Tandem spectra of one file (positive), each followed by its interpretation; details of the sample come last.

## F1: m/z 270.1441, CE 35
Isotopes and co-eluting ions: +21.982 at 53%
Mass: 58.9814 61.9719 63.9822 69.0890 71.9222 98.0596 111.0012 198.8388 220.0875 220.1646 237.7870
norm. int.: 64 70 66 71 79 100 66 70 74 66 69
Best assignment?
Ion formula C12H20N3O4+; adduct and structure open. This scan alone may not settle the call. Much of the strong signal is not assigned to this ion. tR 4.3 min.

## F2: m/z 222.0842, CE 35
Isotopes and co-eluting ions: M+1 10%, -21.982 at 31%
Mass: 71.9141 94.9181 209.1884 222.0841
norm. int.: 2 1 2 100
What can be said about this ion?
Ion formula C8H13N3NaO3+; adduct and structure open. Another ion of the same compound would help confirm this. tR 4.4 min.

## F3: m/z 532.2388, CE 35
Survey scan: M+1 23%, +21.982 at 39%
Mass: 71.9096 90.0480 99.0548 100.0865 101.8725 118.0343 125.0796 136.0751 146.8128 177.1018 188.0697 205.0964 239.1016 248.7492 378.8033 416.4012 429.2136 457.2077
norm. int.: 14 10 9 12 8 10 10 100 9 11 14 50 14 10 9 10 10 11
annotation: - - [C4H7N2O+] [C4H10N3+] - - - [C8H10NO+] - [C10H13N2O+] [C11H10NO2+] [C11H13N2O2+] [C11H15N2O4+] - - - - -
Identity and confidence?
Likely formula C25H33N5O8 ([M+H]+, ion C25H34N5O8+). Class: Polypeptides. (p = 0.90). tR 4.4 min.
Candidates for C25H33N5O8 [M+H]+, with the chance of each: C=C(NC(=O)C(CC(C)C)NC(=O)C1CCC(=O)N1)C(=O)NC(Cc1ccc(O)cc1)C(=O)NCC(=O)O (in silico), p=9%; C=C(NC(=O)C(NC(=O)C1CCC(=O)N1)C(C)CC)C(=O)NC(Cc1ccc(O)cc1)C(=O)NCC(=O)O (in silico), p=8%; something else, p=83%

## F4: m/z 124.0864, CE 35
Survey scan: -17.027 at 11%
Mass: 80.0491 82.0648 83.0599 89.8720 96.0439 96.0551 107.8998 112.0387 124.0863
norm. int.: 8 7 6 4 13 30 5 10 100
annotation: [C5H6N+ loss of CH4N2] [C5H8N+ loss of CH2N2] [C4H7N2+ loss of C2H3N] - - [C4H6N3+ loss of C2H4] - - [precursor]
What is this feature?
Likely formula C6H9N3 ([M+H]+, ion C6H10N3+). (p = 0.90). tR 4.3 min.
Candidates for C6H9N3 [M+H]+, with the chance of each: 5-cyclopropyl-1H-pyrazol-3-amine, Nc1cc(C2CC2)[nH]n1, p=30%; 5-prop-2-enyl-1H-imidazol-2-amine, C=CCc1cnc(N)[nH]1, p=15%; something else, p=55%

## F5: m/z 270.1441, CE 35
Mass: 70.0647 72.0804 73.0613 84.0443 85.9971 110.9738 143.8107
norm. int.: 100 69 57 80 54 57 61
annotation: [C4H8N+] [C4H10N+] - [C4H6NO+] - - -
What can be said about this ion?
Tentative composition C12H20N3O4+. This scan alone may not settle the call. (p = 0.82). tR 4.4 min.

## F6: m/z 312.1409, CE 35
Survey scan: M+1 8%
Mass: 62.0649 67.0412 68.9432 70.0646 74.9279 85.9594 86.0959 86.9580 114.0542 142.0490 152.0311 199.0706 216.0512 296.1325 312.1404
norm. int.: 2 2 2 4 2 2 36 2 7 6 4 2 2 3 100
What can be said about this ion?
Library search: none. Candidate ion formulas, none certain: C13H23NNaO6+, score 0.23; C19H22NOS+, score 0.15. tR 4.3 min.

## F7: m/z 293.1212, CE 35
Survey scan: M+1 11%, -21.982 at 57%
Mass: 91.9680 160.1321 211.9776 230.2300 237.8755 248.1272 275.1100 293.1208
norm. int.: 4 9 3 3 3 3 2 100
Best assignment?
Tentative composition C11H18N4NaO4+. This scan alone may not settle the call. tR 4.4 min.

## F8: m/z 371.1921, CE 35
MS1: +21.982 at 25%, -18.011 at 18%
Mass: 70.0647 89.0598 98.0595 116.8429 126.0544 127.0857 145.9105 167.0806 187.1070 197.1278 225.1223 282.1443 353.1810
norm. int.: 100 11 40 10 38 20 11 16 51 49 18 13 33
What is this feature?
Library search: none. Candidate ion formulas, none certain: C16H27N4O6+, score 0.38. Neutral losses: H2O to 353.1810. tR 4.4 min.

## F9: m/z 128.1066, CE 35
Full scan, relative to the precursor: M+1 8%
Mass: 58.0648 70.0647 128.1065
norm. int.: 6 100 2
annotation: [C3H8N+ loss of C4H6O] [C4H8N+ loss of C3H6O] [precursor]
What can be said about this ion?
Likely formula C7H13NO ([M+H]+, ion C7H14NO+). (p = 0.78). tR 4.4 min.

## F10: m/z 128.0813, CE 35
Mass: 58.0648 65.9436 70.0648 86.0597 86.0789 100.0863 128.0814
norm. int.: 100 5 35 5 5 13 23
annotation: [C3H8N+ loss of C2H2N2O] - [C4H8N+ loss of CH2N2O] [C4H8NO+ loss of CH2N2] - [C4H10N3+ loss of CO] [precursor]
Annotation?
Likely formula C5H9N3O ([M+H]+, ion C5H10N3O+). (p = 0.81). tR 4.5 min.
Candidates for C5H9N3O [M+H]+, with the chance of each: 2-imino-1,5-dimethylimidazolidin-4-one, CC1C(=O)NC(=N)N1C, p=14%; something else, p=86%

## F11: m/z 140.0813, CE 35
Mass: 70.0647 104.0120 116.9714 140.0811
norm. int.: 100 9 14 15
annotation: [C4H8N+ loss of C2H2N2O] - - [precursor]
Identity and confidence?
Likely formula C6H9N3O ([M+H]+, ion C6H10N3O+). (p = 0.86) The spectrum may be mixed. tR 4.3 min.

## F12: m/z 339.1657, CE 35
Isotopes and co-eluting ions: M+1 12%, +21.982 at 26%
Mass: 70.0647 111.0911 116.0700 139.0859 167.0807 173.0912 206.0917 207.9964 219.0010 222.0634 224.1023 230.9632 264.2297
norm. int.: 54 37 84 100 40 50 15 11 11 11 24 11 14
annotation: [C4H8N+] [C6H11N2+] [C5H10NO2+] [C7H11N2O+] [C8H11N2O2+] [C7H13N2O3+] [C10H12N3O2+] - - [C10H10N2O4+•] [C10H14N3O3+] - -
Identity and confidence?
Likely formula C15H22N4O5 ([M+H]+, ion C15H23N4O5+). (p = 0.72). tR 4.5 min.

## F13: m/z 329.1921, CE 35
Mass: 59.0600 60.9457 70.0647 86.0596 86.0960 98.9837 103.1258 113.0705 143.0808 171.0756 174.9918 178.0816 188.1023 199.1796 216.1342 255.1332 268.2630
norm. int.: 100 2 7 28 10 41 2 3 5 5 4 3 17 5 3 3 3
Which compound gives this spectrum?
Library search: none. No formula scored well. The spectrum may be mixed. tR 4.5 min.

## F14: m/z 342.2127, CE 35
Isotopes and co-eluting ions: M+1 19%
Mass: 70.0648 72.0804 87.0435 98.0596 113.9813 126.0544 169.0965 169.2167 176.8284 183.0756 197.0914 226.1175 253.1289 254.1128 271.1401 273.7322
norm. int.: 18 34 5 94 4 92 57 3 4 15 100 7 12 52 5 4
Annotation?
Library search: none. No formula scored well. tR 4.5 min.

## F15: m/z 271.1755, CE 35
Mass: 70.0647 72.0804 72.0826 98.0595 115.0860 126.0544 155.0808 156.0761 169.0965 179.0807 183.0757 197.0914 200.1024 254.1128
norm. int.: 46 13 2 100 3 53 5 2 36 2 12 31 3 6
annotation: [C4H8N+] [C4H10N+] - [C5H8NO+] - [C6H8NO2+] [C7H11N2O2+] - [C8H13N2O2+] - [C8H11N2O3+ loss of C4H12N2] [C9H13N2O3+ loss of C3H10N2] - -
Annotation?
Tentative composition C12H23N4O3+. (p = 0.86) The spectrum may be mixed. tR 4.5 min.

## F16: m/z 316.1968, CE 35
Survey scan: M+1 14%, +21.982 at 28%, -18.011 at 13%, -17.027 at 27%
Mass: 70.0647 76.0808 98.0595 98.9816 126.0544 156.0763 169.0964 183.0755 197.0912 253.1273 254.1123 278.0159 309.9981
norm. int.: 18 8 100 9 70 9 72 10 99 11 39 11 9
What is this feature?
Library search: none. No formula scored well. tR 4.5 min.

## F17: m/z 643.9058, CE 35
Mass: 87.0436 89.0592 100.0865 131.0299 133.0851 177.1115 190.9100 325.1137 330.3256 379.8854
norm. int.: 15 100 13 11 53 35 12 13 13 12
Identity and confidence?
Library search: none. No formula scored well. The spectrum may be mixed. tR 4.3 min.

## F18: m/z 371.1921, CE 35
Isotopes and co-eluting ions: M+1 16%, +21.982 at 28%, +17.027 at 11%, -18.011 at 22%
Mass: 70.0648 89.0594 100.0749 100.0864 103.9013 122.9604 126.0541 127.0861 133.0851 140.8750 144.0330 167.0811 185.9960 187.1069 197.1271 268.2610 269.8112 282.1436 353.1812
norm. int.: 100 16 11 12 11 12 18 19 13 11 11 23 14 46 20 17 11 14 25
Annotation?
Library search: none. Candidate ion formulas, none certain: C16H27N4O6+, score 0.48. Neutral losses: H2O to 353.1812. tR 4.5 min.

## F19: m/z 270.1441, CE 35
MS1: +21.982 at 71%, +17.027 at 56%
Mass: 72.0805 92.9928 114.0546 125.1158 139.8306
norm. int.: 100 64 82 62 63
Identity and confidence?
Tentative composition C12H20N3O4+. tR 4.5 min.

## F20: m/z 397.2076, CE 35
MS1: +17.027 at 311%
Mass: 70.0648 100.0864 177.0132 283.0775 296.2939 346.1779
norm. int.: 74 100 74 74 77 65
annotation: [C4H8N+] [C4H10N3+] [C4H5N2O6+] - - -
What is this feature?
Likely formula C18H28N4O6 ([M+H]+, ion C18H29N4O6+). This scan alone may not settle the call. (p = 0.83). tR 4.3 min.
Candidates for C18H28N4O6 [M+H]+, with the chance of each: CC(C)C(NC(=O)C1CCCN1C=O)C(=O)NCC(=O)N1CCCC1C(=O)O (in silico), p=16%; something else, p=84%

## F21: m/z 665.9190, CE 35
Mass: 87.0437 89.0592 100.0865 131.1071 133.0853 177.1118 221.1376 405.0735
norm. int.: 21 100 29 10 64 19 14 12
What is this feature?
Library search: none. No formula scored well. The spectrum may be mixed. tR 4.4 min.

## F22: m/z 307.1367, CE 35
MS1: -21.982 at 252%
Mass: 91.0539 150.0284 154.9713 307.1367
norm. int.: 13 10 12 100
annotation: [C7H7+] [C6H4N3O2+] - [precursor]
Which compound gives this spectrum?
Tentative composition C12H20N4NaO4+. (p = 0.60). tR 4.5 min.

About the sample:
Organism or sample type: Homo sapiens
Instrument: Obitrap ID-X Tribrid
Method: HILIC, positive ESI, metabolomics
Material: tibial bone
Decomposition stage: Skeletonised
Time: 834 days post-mortem
Clinical group: deceased body donor
Title: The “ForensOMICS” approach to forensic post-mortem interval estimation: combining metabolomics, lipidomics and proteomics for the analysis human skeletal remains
